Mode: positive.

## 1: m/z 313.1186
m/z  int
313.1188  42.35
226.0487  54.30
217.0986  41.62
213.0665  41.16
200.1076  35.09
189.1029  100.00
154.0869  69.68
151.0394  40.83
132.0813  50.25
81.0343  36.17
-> Small ions: 154.0869 C8H12NO2+, 132.0813 C9H10N+, 81.0343 C5H5O+. Eluted at 9.5 min.

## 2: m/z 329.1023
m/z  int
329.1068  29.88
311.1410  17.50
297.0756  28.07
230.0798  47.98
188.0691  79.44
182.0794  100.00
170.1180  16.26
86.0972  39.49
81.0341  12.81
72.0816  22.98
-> Small ions: 86.0972 C5H12N+, 81.0341 C5H5O+, 72.0816 C4H10N+. Commonly read as 86.0972 (leucine or isoleucine immonium), though other structures fit. Eluted at 9.5 min.

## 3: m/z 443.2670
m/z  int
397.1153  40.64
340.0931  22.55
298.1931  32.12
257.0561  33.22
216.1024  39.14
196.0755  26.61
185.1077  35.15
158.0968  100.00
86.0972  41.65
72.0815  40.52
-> Small ions: 158.0968 C11H12N+, 86.0972 C5H12N+, 72.0815 C4H10N+. Commonly read as 86.0972 (leucine or isoleucine immonium), though other structures fit. Eluted at 9.5 min.

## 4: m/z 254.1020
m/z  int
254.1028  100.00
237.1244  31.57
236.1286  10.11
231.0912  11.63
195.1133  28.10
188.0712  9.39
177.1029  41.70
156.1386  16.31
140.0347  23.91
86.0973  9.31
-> Ion formula C12H16NO5+; adduct and structure open. This ion alone may not settle the call. Eluted at 9.5 min.

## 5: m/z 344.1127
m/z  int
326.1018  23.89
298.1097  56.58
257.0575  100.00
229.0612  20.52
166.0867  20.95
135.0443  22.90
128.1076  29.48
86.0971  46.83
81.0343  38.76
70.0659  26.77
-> Ion formula probably C18H18NO6+. Eluted at 9.5 min.

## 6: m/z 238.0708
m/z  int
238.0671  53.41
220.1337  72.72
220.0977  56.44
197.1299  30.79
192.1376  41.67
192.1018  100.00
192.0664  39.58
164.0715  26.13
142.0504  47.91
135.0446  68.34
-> C11H12NO5+; most likely C11H11NO5 as [M+H]+. No structure assigned. Eluted at 9.5 min.

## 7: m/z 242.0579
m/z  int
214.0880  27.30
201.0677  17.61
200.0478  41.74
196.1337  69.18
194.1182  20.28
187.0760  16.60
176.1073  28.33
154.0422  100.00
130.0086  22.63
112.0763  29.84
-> Neutral losses: C2H2O to 200.0478. Small ions: 112.0763 C6H10NO+. Eluted at 9.5 min.

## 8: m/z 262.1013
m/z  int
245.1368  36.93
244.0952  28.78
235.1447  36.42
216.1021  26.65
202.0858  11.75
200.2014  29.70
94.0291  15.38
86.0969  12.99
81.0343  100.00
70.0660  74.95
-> Small ions: 94.0291 C5H4NO+, 81.0343 C5H5O+, 70.0660 C4H8N+. Commonly read as 70.0660 (proline immonium), though other structures fit. Eluted at 9.6 min.

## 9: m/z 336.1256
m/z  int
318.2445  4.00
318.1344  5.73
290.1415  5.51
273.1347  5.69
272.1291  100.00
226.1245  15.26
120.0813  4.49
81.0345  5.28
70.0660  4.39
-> Candidate ion formulas, none certain: C17H22NO4S+ (score 0.55, explains 63%). If right, neutral C17H21NO4S, [M+H]+. Assuming C17H22NO4S+: peaks explained: 272.1291 C16H18NO3+, 226.1245 C15H16NO+, 120.0813 C8H10N+, 81.0345 C5H5O+, 70.0660 C4H8N+. Eluted at 9.6 min.

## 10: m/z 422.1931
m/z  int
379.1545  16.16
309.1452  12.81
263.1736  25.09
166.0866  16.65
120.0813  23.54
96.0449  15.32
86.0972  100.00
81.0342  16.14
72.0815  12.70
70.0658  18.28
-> Small ions: 120.0813 C8H10N+, 96.0449 C5H6NO+, 86.0972 C5H12N+, 81.0342 C5H5O+, 72.0815 C4H10N+, 70.0658 C4H8N+. Commonly read as 120.0813 (phenylalanine immonium), 86.0972 (leucine or isoleucine immonium), 70.0658 (proline immonium), though other structures fit. Eluted at 9.6 min.

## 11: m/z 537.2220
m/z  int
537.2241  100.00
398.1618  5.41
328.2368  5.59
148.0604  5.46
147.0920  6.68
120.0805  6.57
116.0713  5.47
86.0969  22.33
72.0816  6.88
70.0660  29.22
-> Candidate ion formulas, none certain: C21H37N4O10S+ (score 0.09, explains 87%). Small ions: 147.0920 C9H11N2+, 116.0713 C5H10NO2+, 86.0969 C5H12N+, 72.0816 C4H10N+, 70.0660 C4H8N+. Commonly read as 86.0969 (leucine or isoleucine immonium), 70.0660 (proline immonium), though other structures fit. Eluted at 9.6 min.

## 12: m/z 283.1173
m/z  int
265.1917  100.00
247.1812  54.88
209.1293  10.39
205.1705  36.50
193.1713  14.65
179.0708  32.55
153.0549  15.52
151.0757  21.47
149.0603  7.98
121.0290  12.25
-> Ion formula probably C14H19O6+. This spectrum alone may not be enough to confirm it. Eluted at 9.6 min.

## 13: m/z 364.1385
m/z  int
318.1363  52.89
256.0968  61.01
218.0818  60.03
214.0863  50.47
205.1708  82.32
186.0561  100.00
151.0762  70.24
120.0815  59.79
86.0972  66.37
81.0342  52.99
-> C18H22NO7+; most likely C18H21NO7 as [M+H]+. No structure assigned. Confidence 0.81. Eluted at 9.6 min.
Peak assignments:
  81.0342 = C5H5O+
  86.0972 = C5H12N+
  120.0815 = C8H10N+
  151.0762 = C9H11O2+
  186.0561 = C11H8NO2+ (C7H14O5 lost)
  214.0863 = C13H12NO2+ (C5H10O5 lost)
  218.0818 = C12H12NO3+ (C6H10O4 lost)
  318.1363 = C17H20NO5+ (CH2O2 lost)

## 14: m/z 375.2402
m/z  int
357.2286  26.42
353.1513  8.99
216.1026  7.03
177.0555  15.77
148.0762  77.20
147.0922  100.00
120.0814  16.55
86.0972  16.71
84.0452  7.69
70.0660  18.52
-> Candidate ion formulas, none certain: C20H31N4O3+ (score 0.42, explains 82%). Small ions: 147.0922 C9H11N2+, 120.0814 C8H10N+, 86.0972 C5H12N+, 84.0452 C4H6NO+, 70.0660 C4H8N+. Commonly read as 120.0814 (phenylalanine immonium), 86.0972 (leucine or isoleucine immonium), 70.0660 (proline immonium), though other structures fit. Eluted at 9.6 min.

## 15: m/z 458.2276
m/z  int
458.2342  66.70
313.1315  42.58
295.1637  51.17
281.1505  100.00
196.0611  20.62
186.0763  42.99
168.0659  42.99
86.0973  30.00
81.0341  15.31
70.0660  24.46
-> Small ions: 86.0973 C5H12N+, 81.0341 C5H5O+, 70.0660 C4H8N+. Commonly read as 86.0973 (leucine or isoleucine immonium), 70.0660 (proline immonium), though other structures fit. Eluted at 9.6 min.

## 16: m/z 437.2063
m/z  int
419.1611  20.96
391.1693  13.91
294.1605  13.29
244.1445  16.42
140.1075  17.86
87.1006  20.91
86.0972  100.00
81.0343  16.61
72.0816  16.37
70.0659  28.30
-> Small ions: 140.1075 C8H14NO+, 86.0972 C5H12N+, 81.0343 C5H5O+, 72.0816 C4H10N+, 70.0659 C4H8N+. Commonly read as 86.0972 (leucine or isoleucine immonium), 70.0659 (proline immonium), though other structures fit. Eluted at 9.6 min.

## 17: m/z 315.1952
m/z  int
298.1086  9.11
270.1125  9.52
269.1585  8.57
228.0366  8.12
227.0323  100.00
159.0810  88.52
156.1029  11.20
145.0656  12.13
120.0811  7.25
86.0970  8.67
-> Small ions: 120.0811 C8H10N+, 86.0970 C5H12N+. Eluted at 9.6 min.

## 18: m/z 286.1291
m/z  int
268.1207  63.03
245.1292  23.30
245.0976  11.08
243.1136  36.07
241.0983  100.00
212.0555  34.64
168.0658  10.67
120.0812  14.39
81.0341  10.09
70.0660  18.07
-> Neutral losses: H2O to 268.1207. Small ions: 120.0812 C8H10N+, 81.0341 C5H5O+, 70.0660 C4H8N+. Commonly read as 70.0660 (proline immonium), though other structures fit. Eluted at 9.6 min.

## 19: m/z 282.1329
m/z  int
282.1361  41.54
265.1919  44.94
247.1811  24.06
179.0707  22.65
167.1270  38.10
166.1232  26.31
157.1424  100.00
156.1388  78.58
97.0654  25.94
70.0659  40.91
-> Ion formula probably C14H20NO5+. Eluted at 9.6 min.

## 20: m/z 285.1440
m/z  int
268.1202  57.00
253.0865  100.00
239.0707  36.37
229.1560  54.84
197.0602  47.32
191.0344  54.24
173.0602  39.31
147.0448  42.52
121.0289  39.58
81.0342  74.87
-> Probably not a sample metabolite as such: calcium adduct ion, CaC13H27NOS+. Confidence 0.53. Eluted at 9.6 min.

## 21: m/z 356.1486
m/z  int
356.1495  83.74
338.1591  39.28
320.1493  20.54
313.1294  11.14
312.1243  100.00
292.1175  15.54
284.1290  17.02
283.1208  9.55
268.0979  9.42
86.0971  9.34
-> Small ions: 86.0971 C5H12N+. Eluted at 9.6 min.

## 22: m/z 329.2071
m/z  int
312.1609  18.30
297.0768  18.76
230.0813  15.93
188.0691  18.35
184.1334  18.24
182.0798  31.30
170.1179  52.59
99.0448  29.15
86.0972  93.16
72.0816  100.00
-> C16H29N2O5+; most likely C16H28N2O5 as [M+H]+. No structure assigned. Confidence 0.72. Eluted at 9.6 min.
Peak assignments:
  72.0816 = C4H10N+
  86.0972 = C5H12N+
  99.0448 = C5H7O2+
  170.1179 = C9H16NO2+ (C7H13NO3 lost)
  184.1334 = C10H18NO2+ (C6H11NO3 lost)

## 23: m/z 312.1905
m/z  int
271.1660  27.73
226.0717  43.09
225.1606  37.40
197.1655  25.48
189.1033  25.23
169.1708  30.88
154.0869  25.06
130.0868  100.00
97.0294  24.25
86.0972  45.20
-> Small ions: 169.1708 C10H21N2+, 130.0868 C6H12NO2+, 97.0294 C5H5O2+, 86.0972 C5H12N+. Commonly read as 86.0972 (leucine or isoleucine immonium), though other structures fit. Eluted at 9.6 min.

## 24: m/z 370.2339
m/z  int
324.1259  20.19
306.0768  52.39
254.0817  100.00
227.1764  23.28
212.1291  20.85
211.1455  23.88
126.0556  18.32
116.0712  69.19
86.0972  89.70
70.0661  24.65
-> Ion formula probably C18H32N3O5+. Confidence 0.52. Eluted at 9.6 min.
Peak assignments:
  70.0661 = C4H8N+
  86.0972 = C5H12N+
  116.0712 = C5H10NO2+
  126.0556 = C6H8NO2+
  211.1455 = C11H19N2O2+ (C7H13NO3 lost)
  212.1291 = C11H18NO3+ (C7H14N2O2 lost)
  227.1764 = C12H23N2O2+ (C6H9NO3 lost)

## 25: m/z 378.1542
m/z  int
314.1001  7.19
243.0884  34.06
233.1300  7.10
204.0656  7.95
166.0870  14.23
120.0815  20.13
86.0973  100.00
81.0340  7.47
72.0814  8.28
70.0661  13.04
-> Small ions: 120.0815 C8H10N+, 86.0973 C5H12N+, 81.0340 C5H5O+, 72.0814 C4H10N+. Commonly read as 120.0815 (phenylalanine immonium), 86.0973 (leucine or isoleucine immonium), though other structures fit. Eluted at 9.6 min.

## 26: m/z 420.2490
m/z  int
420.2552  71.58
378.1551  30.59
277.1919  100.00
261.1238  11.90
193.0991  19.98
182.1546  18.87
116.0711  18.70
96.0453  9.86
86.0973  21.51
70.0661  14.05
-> Small ions: 116.0711 C5H10NO2+, 96.0453 C5H6NO+, 86.0973 C5H12N+, 70.0661 C4H8N+. Commonly read as 86.0973 (leucine or isoleucine immonium), though other structures fit. Eluted at 9.6 min.

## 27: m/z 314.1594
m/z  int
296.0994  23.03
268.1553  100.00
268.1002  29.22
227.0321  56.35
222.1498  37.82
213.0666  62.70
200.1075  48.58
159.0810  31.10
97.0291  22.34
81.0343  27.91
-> Ion formula probably C15H24NO6+. This ion alone may not settle the call. Confidence 0.88. Eluted at 9.6 min.
Peak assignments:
  81.0343 = C5H5O+
  97.0291 = C5H5O2+
  159.0810 = C11H11O+ (C4H13NO5 lost)
  200.1075 = C13H14NO+ (C2H10O5 lost)
  222.1498 = C13H20NO2+ (C2H4O4 lost)
  268.1553 = C14H22NO4+ (CH2O2 lost)

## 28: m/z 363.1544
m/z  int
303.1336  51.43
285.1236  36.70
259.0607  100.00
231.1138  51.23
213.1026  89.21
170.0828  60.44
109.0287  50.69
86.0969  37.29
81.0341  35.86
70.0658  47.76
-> Ion formula probably C18H23N2O6+. This scan alone may not settle the call. Confidence 0.78. Eluted at 9.6 min.
Peak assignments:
  70.0658 = C4H8N+
  81.0341 = C5H5O+
  86.0969 = C5H12N+
  109.0287 = C6H5O2+
  170.0828 = C8H12NO3+ (C10H11NO3 lost)
  213.1026 = C13H13N2O+ (C5H10O5 lost)
  231.1138 = C13H15N2O2+ (C5H8O4 lost)
  259.0607 = C14H11O5+ (C4H12N2O lost)
  285.1236 = C16H17N2O3+ (C2H6O3 lost)

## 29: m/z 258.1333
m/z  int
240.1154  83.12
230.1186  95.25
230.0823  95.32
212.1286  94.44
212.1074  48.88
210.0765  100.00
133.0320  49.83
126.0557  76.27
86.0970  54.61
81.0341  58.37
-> Ion formula probably C12H20NO5+. Eluted at 9.6 min.

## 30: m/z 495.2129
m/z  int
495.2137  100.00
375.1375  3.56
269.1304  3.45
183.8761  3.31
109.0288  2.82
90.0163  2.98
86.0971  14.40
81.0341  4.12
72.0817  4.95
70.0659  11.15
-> Small ions: 109.0288 C6H5O2+, 86.0971 C5H12N+, 81.0341 C5H5O+, 72.0817 C4H10N+, 70.0659 C4H8N+. Commonly read as 86.0971 (leucine or isoleucine immonium), 70.0659 (proline immonium), though other structures fit. Eluted at 9.6 min.

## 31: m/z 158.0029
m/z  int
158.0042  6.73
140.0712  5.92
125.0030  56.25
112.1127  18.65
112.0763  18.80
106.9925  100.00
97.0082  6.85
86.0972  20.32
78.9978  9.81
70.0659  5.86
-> No annotation. Eluted at 9.6 min.

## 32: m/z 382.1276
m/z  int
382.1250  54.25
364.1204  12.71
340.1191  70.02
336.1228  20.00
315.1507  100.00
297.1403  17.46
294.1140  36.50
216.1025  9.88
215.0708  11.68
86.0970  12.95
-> Neutral losses: C2H2O to 340.1191, CH2O2 to 336.1228. Small ions: 86.0970 C5H12N+. Eluted at 9.6 min.

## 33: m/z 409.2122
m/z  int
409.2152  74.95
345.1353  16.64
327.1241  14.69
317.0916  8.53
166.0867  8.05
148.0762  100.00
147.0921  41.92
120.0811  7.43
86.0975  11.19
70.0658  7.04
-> Candidate ion formulas, none certain: C24H29N2O4+ (score 0.41, explains 65%). Small ions: 147.0921 C9H11N2+, 120.0811 C8H10N+, 70.0658 C4H8N+. Eluted at 9.6 min.

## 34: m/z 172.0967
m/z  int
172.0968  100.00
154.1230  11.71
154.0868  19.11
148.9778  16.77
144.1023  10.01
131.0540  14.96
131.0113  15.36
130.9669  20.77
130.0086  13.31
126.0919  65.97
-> C8H14NO3+; most likely C8H13NO3 as [M+H]+. No structure assigned. Confidence 0.79. Eluted at 9.6 min.
Peak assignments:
  126.0919 = C7H12NO+ (CH2O2 lost)
  144.1023 = C7H14NO2+ (CO lost)
  154.0868 = C8H12NO2+ (H2O lost)
  172.0968 = C8H14NO3+ precursor

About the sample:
Source given for the study: cereal vinegar sediment (food)
Acquired on: Q Exactive HF-X
Sample: extract: 80% methanol; method: positive mode, HSS T3, Q Exactive HF-X; material: cereal vinegar sediment
Project: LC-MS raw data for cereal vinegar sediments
Tags: cereal vinegar sediment, LC-MS
